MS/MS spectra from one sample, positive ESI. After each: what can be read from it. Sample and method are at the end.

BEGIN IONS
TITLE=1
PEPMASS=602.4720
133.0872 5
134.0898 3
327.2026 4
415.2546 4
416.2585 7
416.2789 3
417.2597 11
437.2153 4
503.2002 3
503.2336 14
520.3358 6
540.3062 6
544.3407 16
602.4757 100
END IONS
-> Small ions: 133.0872 C6H13O3+. Possible markers: 133.0872 (polyethylene glycol unit). Observed at 1.5 min.

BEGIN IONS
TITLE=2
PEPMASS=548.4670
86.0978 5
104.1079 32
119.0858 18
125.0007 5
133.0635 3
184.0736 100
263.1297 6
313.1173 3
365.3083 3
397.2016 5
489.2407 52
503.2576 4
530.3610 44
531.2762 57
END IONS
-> Small ions: 119.0858 C9H11+, 104.1079 C5H14NO+. Possible markers: 104.1079 (choline). Observed at 1.9 min.

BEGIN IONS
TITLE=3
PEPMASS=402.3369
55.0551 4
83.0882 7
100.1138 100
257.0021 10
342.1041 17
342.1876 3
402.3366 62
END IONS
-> Tentative composition C26H44NO2+. A better scan would help confirm this. Observed at 1.9 min.

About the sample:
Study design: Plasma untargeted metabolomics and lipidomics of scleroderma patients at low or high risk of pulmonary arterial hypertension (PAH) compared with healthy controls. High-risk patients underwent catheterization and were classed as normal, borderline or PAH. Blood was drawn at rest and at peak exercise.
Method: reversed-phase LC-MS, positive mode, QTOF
Run type: pooled QC
Project: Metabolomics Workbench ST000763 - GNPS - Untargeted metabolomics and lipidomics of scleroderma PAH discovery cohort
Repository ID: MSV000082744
